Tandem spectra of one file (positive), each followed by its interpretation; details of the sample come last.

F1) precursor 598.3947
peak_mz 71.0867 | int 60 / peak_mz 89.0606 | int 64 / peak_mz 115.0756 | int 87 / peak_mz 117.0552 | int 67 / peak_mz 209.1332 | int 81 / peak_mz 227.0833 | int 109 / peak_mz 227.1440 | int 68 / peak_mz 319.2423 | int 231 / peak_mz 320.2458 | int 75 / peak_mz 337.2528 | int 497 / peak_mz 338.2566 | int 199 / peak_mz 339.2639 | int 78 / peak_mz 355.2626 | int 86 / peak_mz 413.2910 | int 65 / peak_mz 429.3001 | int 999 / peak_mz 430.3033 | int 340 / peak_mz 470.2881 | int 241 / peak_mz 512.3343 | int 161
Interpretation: Low-mass fragments fit 117.0552 C5H9O3+, 89.0606 C4H9O2+, 71.0867 C5H11+. Retention 766 s.

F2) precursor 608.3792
peak_mz 89.0606 | int 189 / peak_mz 100.1129 | int 206 | ion C6H14N+ / peak_mz 105.0705 | int 248 | ion C8H9+ / peak_mz 115.0758 | int 232 | ion C6H11O2+ / peak_mz 117.0551 | int 999 | ion C5H9O3+ / peak_mz 174.0761 | int 138 | ion C7H12NO4+ / peak_mz 192.0876 | int 103 | ion C7H14NO5+ / peak_mz 321.2583 | int 209 | ion C24H33+ / peak_mz 337.2530 | int 212 | ion C24H33O+ / peak_mz 339.2684 | int 326 | ion C24H35O+ / peak_mz 355.2625 | int 208 | ion C24H35O2+ / peak_mz 396.2941 | int 118 / peak_mz 427.3213 | int 113 | ion C28H43O3+ / peak_mz 468.3478 | int 327 | ion C30H46NO3+ / peak_mz 512.3383 | int 531 | ion C31H46NO5+ / peak_mz 513.3405 | int 211 / peak_mz 556.3640 | int 268 / peak_mz 574.3764 | int 142
Interpretation: Ion C33H54NO9+, likely [M+H]+ of C33H53NO9; structure open. Class: Steroids and steroid derivatives. Estimated probability 0.83. Retention 767 s.

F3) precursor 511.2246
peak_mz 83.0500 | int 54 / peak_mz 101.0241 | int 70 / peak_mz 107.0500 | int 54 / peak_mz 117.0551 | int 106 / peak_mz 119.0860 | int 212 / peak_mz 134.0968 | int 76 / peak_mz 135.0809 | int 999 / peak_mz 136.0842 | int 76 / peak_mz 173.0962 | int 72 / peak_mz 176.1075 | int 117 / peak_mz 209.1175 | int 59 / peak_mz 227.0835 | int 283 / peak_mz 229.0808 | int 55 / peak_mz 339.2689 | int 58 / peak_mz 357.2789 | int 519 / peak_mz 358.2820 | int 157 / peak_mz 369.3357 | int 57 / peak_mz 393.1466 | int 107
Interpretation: Low-mass fragments fit 134.0968 C9H12N+, 119.0860 C9H11+, 117.0551 C5H9O3+, 107.0500 C7H7O+, 101.0241 C4H5O3+, 83.0500 C5H7O+. Retention 767 s.

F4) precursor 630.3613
peak_mz 59.0502 | int 41 | ion C3H7O+ / peak_mz 89.0605 | int 140 / peak_mz 105.0707 | int 226 | ion C8H9+ / peak_mz 115.0757 | int 81 | ion C6H11O2+ / peak_mz 133.0861 | int 60 / peak_mz 135.0808 | int 63 | ion C9H11O+ / peak_mz 227.0835 | int 60 / peak_mz 337.2527 | int 43 / peak_mz 454.2929 | int 188 | ion C26H41NNaO4+ / peak_mz 455.2956 | int 52 / peak_mz 514.3159 | int 77 / peak_mz 526.3501 | int 86 / peak_mz 540.3671 | int 64 | ion C31H51NNaO5+ / peak_mz 542.3309 | int 42 | ion C26H49NNaO9+ / peak_mz 570.3406 | int 999 | ion C31H49NNaO7+ / peak_mz 571.3433 | int 384 / peak_mz 572.3431 | int 67 / peak_mz 630.3605 | int 763 | ion C33H53NNaO9+ (precursor)
Interpretation: Tentative composition C33H53NNaO9+. Estimated probability 0.53. Retention 768 s.

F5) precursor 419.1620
peak_mz 71.0866 | int 135 | ion C5H11+ / peak_mz 83.0863 | int 97 | ion C6H11+ / peak_mz 97.1020 | int 110 | ion C7H13+ / peak_mz 100.1129 | int 575 / peak_mz 101.0605 | int 139 | ion C5H9O2+ / peak_mz 105.0705 | int 129 | ion C8H9+ / peak_mz 115.0758 | int 313 | ion C6H11O2+ / peak_mz 135.0809 | int 999 | ion C9H11O+ / peak_mz 143.0707 | int 141 / peak_mz 149.0240 | int 83 | ion C8H5O3+ / peak_mz 173.0963 | int 721 | ion C12H13O+ / peak_mz 174.1001 | int 84 / peak_mz 227.0534 | int 87 / peak_mz 227.0835 | int 878 | ion C12H16ClO2+ / peak_mz 228.0860 | int 110 / peak_mz 229.0805 | int 205 / peak_mz 376.2596 | int 192 / peak_mz 403.2124 | int 87
Interpretation: Tentative composition C23H28ClO5+. Estimated probability 0.57. Retention 769 s.
Structure candidates, most likely first: CC(=O)OCC(O)COc1ccc(C(C)(C)c2ccc(OCC=CCl)cc2)cc1 as [M+H]+ 0.11; CC(=O)OCC(O)COc1ccc(C(C)(C)c2ccc(OCC(O)CCl)cc2)cc1 as [M+H-H2O]+ (in silico) 0.05; something else 0.84

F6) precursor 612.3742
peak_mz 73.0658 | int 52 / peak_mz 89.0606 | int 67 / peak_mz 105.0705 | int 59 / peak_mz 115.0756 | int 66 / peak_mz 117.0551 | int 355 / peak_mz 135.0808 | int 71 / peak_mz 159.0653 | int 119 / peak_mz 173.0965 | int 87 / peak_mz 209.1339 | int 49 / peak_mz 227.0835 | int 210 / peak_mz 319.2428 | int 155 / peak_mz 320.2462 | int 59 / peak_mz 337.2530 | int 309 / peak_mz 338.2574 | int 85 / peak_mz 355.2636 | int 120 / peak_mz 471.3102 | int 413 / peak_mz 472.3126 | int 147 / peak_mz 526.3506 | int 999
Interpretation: Low-mass fragments fit 117.0551 C5H9O3+, 105.0705 C8H9+, 89.0606 C4H9O2+, 73.0658 C4H9O+. Retention 769 s.

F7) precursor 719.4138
peak_mz 57.0710 | int 92 | ion C4H9+ / peak_mz 71.0865 | int 90 | ion C5H11+ / peak_mz 84.0817 | int 999 | ion C5H10N+ / peak_mz 95.0866 | int 115 | ion C7H11+ / peak_mz 100.1128 | int 83 | ion C6H14N+ / peak_mz 109.1015 | int 86 | ion C8H13+ / peak_mz 112.0765 | int 80 | ion C6H10NO+ / peak_mz 115.0759 | int 121 | ion C6H11O2+ / peak_mz 117.0551 | int 120 | ion C5H9O3+ / peak_mz 135.0811 | int 74 | ion C9H11O+ / peak_mz 140.0715 | int 128 | ion C7H10NO2+ / peak_mz 158.0839 | int 117 | ion C10H10N2+• / peak_mz 259.1439 | int 146 / peak_mz 311.2331 | int 80 | ion C17H31N2O3+ / peak_mz 574.3488 | int 87 | ion C31H48N3O7+ / peak_mz 577.5169 | int 105 / peak_mz 579.5319 | int 175 / peak_mz 717.4494 | int 84
Interpretation: Tentative composition C39H55N6O7+. Estimated probability 0.54. Retention 771 s.

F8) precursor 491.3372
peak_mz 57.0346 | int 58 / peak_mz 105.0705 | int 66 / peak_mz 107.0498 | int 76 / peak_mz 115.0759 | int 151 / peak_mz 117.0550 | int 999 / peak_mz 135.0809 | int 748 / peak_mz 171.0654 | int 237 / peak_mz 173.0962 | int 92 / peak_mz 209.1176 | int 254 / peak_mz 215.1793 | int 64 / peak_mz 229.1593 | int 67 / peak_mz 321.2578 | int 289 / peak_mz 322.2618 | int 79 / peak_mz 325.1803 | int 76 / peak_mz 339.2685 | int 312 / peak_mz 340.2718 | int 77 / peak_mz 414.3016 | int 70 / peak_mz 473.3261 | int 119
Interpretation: Low-mass fragments fit 117.0550 C5H9O3+, 115.0759 C6H11O2+, 107.0498 C7H7O+, 105.0705 C8H9+, 57.0346 C3H5O+. Retention 771 s.

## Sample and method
Sample origin: Fusarium fujikuroi
MS platform: Q Exactive
Study design: Fusarium fujikuroi was grown in high- or low-nitrogen ICI medium, with or without conditioned medium from Ralstonia solanacearum GMI1000 or its ralsolamycin-deficient ΔrmyA mutant. The study asks how the bacterial lipopeptide ralsolamycin changes fungal secondary metabolite production.
Material: culture extract
Medium: high-nitrogen ICI medium (60 mM NH4NO3)
Treatment: unconditioned medium control
Study: Fusarium
